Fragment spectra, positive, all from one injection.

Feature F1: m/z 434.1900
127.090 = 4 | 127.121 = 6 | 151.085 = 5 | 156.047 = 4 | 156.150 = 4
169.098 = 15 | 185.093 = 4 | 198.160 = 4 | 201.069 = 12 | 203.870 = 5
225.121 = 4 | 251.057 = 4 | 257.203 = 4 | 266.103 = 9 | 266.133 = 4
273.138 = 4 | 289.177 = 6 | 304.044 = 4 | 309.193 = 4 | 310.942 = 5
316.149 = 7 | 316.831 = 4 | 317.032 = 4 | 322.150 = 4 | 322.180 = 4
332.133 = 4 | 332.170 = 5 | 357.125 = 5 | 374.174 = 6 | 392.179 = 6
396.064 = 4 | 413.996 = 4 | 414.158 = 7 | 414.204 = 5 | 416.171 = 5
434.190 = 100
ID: [M+H]+ of C25H27N3O2S; best candidate, uncertain: Brexpiprazole, O=c1ccc2ccc(OCCCCN3CCN(c4cccc5sccc45)CC3)cc2[nH]1. RT = 33 s

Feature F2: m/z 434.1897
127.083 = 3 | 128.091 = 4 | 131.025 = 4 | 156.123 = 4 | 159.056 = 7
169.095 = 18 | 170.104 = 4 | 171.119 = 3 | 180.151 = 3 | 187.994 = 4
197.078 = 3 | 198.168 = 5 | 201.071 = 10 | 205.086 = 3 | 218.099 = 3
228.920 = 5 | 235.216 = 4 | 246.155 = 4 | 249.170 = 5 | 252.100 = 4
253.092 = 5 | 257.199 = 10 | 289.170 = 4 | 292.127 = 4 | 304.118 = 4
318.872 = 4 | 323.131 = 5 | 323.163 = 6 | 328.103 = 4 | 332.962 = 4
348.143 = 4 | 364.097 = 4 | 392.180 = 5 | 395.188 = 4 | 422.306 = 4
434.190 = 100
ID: Losses from the precursor: C2H2O to 392.180. Fragments with one fitting formula: 170.104 C6H12N5O+. RT = 34 s

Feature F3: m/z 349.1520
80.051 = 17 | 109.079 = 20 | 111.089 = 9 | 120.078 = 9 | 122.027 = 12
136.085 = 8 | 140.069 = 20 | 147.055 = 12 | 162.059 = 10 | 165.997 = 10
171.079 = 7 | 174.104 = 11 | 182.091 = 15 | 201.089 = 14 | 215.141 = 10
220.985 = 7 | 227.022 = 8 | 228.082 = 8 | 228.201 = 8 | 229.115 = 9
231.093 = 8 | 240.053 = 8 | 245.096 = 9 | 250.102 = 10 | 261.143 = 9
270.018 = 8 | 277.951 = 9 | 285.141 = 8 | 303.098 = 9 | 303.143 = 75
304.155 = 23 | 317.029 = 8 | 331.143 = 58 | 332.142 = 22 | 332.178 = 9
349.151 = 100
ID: Tentative composition C16H21N4O5+. This scan alone may not settle the call. RT = 38 s

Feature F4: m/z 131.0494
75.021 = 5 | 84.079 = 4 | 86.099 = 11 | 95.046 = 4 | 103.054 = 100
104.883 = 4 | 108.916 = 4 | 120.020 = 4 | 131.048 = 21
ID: The ion is C9H7O+. This scan alone may not settle the call. RT = 38 s.
Possible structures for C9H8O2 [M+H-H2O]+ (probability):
Cinnamic acid, O=C(O)C=Cc1ccccc1 (0.26)
none of these (0.74)
Fragment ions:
103.054 = C8H7+ (loss of CO)

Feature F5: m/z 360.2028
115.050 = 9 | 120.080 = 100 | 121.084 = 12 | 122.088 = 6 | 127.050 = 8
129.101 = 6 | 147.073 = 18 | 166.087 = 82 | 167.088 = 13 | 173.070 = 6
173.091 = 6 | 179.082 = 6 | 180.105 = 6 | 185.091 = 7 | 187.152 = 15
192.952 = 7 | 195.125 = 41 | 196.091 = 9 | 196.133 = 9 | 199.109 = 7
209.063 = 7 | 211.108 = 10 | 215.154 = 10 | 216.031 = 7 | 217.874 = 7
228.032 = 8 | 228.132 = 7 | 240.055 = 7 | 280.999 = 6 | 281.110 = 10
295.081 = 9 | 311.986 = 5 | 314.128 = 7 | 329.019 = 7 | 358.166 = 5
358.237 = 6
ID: Fragments with one fitting formula: 166.087 C9H12NO2+, 115.050 C4H7N2O2+. RT = 39 s

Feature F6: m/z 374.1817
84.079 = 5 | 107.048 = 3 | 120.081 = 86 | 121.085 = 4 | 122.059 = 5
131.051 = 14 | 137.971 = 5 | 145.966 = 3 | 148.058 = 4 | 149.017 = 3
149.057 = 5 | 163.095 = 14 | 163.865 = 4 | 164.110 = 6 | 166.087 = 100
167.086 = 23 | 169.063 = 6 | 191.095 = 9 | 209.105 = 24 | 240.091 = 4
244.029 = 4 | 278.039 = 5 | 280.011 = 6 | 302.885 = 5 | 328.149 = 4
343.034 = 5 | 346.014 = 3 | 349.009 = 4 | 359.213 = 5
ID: Tentative composition C17H28NO8+. This scan alone may not settle the call. RT = 40 s.
Fragment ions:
120.081 = C8H10N+
166.087 = C9H12NO2+
167.086 = C13H11+
209.105 = C11H15NO3+•

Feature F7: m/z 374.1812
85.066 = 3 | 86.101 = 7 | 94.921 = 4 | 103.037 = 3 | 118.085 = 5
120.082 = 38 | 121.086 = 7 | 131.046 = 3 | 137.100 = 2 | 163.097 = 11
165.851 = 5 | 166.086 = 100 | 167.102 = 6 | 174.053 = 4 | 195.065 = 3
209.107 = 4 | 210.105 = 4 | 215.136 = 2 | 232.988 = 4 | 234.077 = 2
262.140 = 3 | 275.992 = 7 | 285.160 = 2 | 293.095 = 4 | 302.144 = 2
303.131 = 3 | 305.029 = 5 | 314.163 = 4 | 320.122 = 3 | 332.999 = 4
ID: Tentative composition C17H28NO8+. This scan alone may not settle the call. RT = 41 s.
Fragment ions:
163.097 = C7H15O4+
166.086 = C9H12NO2+

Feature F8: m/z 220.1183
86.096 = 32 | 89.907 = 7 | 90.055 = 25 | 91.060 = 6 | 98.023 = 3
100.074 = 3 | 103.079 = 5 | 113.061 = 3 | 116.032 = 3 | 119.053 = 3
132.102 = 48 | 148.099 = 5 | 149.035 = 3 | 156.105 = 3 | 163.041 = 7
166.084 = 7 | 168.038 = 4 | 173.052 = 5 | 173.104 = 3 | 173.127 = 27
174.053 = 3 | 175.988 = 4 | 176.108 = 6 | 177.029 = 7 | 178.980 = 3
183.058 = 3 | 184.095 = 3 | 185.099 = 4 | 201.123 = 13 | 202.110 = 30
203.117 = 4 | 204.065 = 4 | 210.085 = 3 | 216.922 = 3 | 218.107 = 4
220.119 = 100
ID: Likely formula C9H17NO5 ([M+H]+, ion C9H18NO5+). RT = 42 s

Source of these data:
Organism: Homo sapiens
MS platform: maXis impact HD
Run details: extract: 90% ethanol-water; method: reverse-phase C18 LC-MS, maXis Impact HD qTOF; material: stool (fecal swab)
Title: American Gut Phase 1 - Metabolomics
MassIVE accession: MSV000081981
